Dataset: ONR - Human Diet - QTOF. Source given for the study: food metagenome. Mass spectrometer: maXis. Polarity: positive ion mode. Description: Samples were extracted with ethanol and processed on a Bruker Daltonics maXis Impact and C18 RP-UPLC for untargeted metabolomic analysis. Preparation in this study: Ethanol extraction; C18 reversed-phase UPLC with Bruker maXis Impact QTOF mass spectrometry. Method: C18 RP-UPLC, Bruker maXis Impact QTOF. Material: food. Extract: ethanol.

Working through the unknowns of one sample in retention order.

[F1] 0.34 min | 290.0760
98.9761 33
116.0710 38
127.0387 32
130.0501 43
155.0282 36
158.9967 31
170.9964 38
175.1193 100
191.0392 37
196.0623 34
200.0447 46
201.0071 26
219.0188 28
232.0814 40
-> Small ions: 130.0501 C5H8NO3+, 116.0710 C5H10NO2+. No formula scored well. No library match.

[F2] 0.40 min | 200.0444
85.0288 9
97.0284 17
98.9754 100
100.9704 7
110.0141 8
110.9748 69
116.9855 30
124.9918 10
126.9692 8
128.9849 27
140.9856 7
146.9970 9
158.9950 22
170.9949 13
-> Probably not a sample metabolite as such: calcium adduct ion, CaC4H13N2O3Na+.

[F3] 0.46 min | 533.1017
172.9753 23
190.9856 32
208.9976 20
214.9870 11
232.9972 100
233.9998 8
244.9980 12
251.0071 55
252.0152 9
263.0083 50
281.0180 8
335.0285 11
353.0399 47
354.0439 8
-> Mass differences fit C6H12O6 to 353.0399, C12H20O10 to 208.9976. No formula scored well. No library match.

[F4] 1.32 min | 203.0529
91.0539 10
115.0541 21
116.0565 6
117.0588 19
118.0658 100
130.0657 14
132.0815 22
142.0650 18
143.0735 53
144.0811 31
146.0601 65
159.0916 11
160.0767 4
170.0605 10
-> Small ions: 142.0650 C10H8N+, 130.0657 C9H8N+, 115.0541 C9H7+, 91.0539 C7H7+. No formula scored well. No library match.

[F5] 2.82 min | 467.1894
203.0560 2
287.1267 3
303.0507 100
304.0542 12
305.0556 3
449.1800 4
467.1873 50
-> Best ion formula, uncertain: C21H32NaO10+. A better scan would help confirm this. Much of the strong signal is not assigned to this ion.

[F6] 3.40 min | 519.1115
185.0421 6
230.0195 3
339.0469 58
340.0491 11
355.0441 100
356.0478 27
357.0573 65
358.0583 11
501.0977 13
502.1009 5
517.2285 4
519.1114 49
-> Best ion formula, uncertain: C22H24NaO13+. A better scan would help confirm this.

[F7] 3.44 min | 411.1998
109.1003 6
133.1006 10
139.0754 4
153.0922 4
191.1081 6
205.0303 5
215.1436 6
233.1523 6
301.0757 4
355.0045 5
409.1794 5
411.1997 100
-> Likely formula C19H32O8 ([M+Na]+, ion C19H32NaO8+). Class: Fatty Acyls. Another ion of the same compound would help confirm this.

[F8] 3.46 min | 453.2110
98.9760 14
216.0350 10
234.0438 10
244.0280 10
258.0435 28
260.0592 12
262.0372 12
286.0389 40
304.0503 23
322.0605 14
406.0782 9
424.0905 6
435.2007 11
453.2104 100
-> Mass differences fit H2O to 435.2007. Best ion formula, uncertain: C21H34NaO9+. A better scan would help confirm this. Much of the strong signal is not assigned to this ion.

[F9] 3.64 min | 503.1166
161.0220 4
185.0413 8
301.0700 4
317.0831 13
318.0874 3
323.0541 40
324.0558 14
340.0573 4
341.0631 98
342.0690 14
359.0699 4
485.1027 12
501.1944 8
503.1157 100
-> Mass differences fit C6H10O5 to 341.0631, C6H12O6 to 323.0541. Assigned ions: 341.0631 C16H14NaO7+, 323.0541 C16H12NaO6+, 301.0700 C14H14NaO6+, 161.0220 C7H6NaO3+. Likely formula C22H24O12 ([M+Na]+, ion C22H24NaO12+).

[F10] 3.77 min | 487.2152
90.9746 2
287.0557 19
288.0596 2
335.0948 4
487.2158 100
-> Best ion formula, uncertain: C21H36NaO11+. A better scan would help confirm this.

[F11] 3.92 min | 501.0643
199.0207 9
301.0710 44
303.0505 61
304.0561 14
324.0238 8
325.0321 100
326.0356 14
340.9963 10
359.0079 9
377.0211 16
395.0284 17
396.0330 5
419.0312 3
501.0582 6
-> Mass differences fit C6H8O6 to 325.0321. Tentatively Quercetin-3-O-glucuronide, O=C(O)C1OC(Oc2c(-c3ccc(O)c(O)c3)oc3cc(O)cc(O)c3c2=O)C(O)C(O)C1O or a related isomer (C21H18O13, [M+Na]+). Class: Flavonoids.
Ranked candidates for C21H18O13 [M+Na]+: 29% Quercetin-3-O-glucuronide, O=C(O)C1OC(Oc2c(-c3ccc(O)c(O)c3)oc3cc(O)cc(O)c3c2=O)C(O)C(O)C1O; 7% Hypolaetin 8-glucuronide, O=C(O)C1OC(Oc2c(O)cc(O)c3c(=O)cc(-c4ccc(O)c(O)c4)oc23)C(O)C(O)C1O; 5% O=C(O)C1OC(Oc2cc3oc(-c4ccc(O)c(O)c4)cc(=O)c3c(O)c2O)C(O)C(O)C1O; 59% other

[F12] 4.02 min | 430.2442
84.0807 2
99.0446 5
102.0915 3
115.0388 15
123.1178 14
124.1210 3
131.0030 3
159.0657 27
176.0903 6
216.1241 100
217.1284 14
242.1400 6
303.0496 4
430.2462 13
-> Likely COC(=O)CCC(=O)OCCN1C(C)(C)CC(OC(=O)CCC(=O)OC)CC1(C)C (C21H35NO8, [M+H]+). Class: Carboxylic acids and derivatives.
Ranked candidates for C21H35NO8 [M+H]+: 78% COC(=O)CCC(=O)OCCN1C(C)(C)CC(OC(=O)CCC(=O)OC)CC1(C)C; 22% other

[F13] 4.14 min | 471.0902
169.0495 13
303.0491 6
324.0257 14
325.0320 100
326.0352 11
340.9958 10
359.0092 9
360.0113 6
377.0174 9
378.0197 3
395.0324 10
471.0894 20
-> Mass differences fit C6H10O4 to 325.0320. Tentatively quercitrin, CC1OC(Oc2c(-c3ccc(O)c(O)c3)oc3cc(O)cc(O)c3c2=O)C(O)C(O)C1O or a related isomer (C21H20O11, [M+Na]+). Class: Flavonoids.
Ranked candidates for C21H20O11 [M+Na]+: 59% quercitrin, CC1OC(Oc2c(-c3ccc(O)c(O)c3)oc3cc(O)cc(O)c3c2=O)C(O)C(O)C1O; 6% quercetin 3-O-rhamnofuranoside, CC(O)C1OC(Oc2c(-c3ccc(O)c(O)c3)oc3cc(O)cc(O)c3c2=O)C(O)C1O; 35% other

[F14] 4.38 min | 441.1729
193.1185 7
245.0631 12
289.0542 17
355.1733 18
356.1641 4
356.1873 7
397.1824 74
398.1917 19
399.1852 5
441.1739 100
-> Mass differences fit C3H2O3 to 355.1733. Fragment formulas: 355.1733 C16H28NaO7+, 289.0542 C9H14NaO9+, 245.0631 C8H14NaO7+. Likely formula C19H30O10 ([M+Na]+, ion C19H30NaO10+).

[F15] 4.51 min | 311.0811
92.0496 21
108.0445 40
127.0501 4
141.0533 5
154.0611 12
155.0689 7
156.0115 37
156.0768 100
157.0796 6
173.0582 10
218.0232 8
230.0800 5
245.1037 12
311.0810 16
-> Likely Sulfadimethoxine, COc1cc(NS(=O)(=O)c2ccc(N)cc2)nc(OC)n1 (C12H14N4O4S, [M+H]+). Class: Benzene and substituted derivatives.
Ranked candidates for C12H14N4O4S [M+H]+: 79% Sulfadimethoxine, COc1cc(NS(=O)(=O)c2ccc(N)cc2)nc(OC)n1; 9% sulphamoprine, COc1cc(OC)nc(NS(=O)(=O)c2ccc(N)cc2)n1; 5% Sulfadoxine, COc1ncnc(NS(=O)(=O)c2ccc(N)cc2)c1OC; 7% other
